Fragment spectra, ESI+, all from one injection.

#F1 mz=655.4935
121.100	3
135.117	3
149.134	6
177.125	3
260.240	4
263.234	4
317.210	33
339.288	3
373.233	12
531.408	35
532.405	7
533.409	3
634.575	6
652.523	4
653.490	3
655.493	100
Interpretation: Tentative composition C39H68NaO6+. This scan alone may not settle the call. RT 651 s.

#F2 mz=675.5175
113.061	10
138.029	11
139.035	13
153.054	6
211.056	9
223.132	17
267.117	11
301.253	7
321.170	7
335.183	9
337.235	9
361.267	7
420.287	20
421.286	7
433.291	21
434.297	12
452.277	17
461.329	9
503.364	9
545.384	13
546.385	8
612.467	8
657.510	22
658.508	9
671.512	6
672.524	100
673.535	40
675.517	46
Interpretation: Tentative composition C39H72NaO7+. This scan alone may not settle the call. RT 654 s.

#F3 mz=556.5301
60.048	4
95.087	4
109.104	2
239.237	4	C16H31O+
252.269	11	C17H34N+
253.269	3
254.281	3
256.263	29	C16H34NO+
257.266	6
264.269	68	C18H34N+
265.255	22
266.259	5
270.279	5
282.279	95	C18H36NO+
283.283	13
298.274	2
300.289	83	C18H38NO2+
301.292	23
302.290	2
318.300	32	C18H40NO3+
319.306	9
520.510	18	C34H66NO2+ loss of 2 H2O
521.513	8
538.519	100	C34H68NO3+ loss of H2O
539.523	38
540.525	7
553.644	3
556.530	11	precursor
Interpretation: Probably Cer 34:0;O3, C34H69NO4, as [M+H]+. Confidence 0.80. RT 656 s.

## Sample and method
Source given for the study: food metagenome
Instrument: maXis
Extract: ethanol-water
Method: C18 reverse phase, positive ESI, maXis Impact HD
Material: food
Data set: GFOP - Food - Plate1-26;28
MassIVE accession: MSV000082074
